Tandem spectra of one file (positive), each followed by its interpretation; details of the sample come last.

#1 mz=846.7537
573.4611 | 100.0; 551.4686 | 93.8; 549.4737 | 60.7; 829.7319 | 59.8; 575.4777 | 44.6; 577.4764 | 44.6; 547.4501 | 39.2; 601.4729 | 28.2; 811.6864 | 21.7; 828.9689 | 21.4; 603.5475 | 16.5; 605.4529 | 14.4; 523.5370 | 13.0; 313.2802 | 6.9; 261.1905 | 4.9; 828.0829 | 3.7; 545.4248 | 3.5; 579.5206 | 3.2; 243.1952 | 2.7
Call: Best ion formula, uncertain: C53H100NO6+. Some main peaks are unassigned, so the spectrum may be mixed. RT 27.4 min.

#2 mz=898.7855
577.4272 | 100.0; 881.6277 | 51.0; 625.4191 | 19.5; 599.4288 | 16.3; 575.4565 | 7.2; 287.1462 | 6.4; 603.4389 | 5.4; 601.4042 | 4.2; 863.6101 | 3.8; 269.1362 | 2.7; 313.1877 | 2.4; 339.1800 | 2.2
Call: Best ion formula, uncertain: C57H104NO6+. Some main peaks are unassigned, so the spectrum may be mixed. RT 27.4 min.

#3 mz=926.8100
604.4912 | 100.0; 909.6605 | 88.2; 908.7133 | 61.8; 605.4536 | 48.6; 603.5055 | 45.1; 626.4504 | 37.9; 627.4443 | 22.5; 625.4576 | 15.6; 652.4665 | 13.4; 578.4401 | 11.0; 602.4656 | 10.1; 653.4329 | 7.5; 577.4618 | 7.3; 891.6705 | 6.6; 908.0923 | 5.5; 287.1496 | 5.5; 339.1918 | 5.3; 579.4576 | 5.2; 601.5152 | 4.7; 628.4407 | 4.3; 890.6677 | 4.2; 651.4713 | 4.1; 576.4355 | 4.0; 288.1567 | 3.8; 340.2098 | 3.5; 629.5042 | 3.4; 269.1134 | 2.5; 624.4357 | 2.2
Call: The ion is C59H106NO6+. The selected precursor is its M+2 isotope peak. RT 27.4 min.

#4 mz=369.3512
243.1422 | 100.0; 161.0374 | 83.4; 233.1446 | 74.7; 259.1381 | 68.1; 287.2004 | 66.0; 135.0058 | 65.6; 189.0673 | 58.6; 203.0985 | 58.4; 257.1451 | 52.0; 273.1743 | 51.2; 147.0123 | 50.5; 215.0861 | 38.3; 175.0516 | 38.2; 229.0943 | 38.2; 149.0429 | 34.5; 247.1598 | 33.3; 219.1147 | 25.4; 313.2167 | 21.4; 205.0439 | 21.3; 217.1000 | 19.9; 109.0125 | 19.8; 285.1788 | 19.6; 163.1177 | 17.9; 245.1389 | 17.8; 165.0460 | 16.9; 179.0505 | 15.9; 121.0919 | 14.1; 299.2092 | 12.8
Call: The ion is C27H45+. This scan alone may not settle the call. Some main peaks are unassigned, so the spectrum may be mixed. RT 27.4 min.

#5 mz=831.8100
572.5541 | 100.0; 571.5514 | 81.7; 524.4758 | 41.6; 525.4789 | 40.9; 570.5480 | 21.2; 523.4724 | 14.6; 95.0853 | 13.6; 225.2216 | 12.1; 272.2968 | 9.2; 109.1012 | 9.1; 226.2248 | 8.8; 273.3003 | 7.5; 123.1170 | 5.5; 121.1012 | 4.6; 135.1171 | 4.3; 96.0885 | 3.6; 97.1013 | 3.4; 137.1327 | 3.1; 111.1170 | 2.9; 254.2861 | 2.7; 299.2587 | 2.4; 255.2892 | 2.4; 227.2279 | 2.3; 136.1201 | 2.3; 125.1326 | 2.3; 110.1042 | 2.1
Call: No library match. No formula scored well. Fragments with one fitting formula: 123.1170 C9H15+, 109.1012 C8H13+, 95.0853 C7H11+. RT 27.4 min.

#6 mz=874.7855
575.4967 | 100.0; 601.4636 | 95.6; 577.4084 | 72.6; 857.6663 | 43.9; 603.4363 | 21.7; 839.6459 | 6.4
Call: Best ion formula, uncertain: C55H104NO6+. Some main peaks are unassigned, so the spectrum may be mixed. RT 27.5 min.

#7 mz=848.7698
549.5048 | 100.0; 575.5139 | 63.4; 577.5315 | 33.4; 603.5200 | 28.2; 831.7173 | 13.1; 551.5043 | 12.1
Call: The ion is C53H102NO6+. RT 27.5 min.

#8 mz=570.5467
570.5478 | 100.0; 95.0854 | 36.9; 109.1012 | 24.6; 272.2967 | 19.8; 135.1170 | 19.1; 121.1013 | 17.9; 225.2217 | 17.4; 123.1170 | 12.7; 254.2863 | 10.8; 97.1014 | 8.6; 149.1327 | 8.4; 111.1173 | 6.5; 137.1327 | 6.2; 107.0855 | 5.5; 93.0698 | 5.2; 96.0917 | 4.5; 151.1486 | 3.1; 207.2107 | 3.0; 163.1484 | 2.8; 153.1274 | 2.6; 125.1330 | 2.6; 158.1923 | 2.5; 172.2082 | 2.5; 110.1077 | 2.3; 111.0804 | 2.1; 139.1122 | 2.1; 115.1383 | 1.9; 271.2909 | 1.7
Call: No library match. No formula scored well. Fragments with one fitting formula: 163.1484 C12H19+, 153.1274 C10H17O+, 151.1486 C11H19+, 149.1327 C11H17+, 139.1122 C9H15O+, 137.1327 C10H17+, 135.1170 C10H15+, 125.1330 C9H17+, 123.1170 C9H15+, 121.1013 C9H13+, 111.1173 C8H15+, 111.0804 C7H11O+, 109.1012 C8H13+, 107.0855 C8H11+, 97.1014 C7H13+, 95.0854 C7H11+, 93.0698 C7H9+. RT 27.5 min.

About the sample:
Species: Homo sapiens
Mass spectrometer: LTQ Velos ETD
Clinical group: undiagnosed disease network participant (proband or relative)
Material: blood plasma
Method: LC-MS/MS lipidomics positive mode
Dataset: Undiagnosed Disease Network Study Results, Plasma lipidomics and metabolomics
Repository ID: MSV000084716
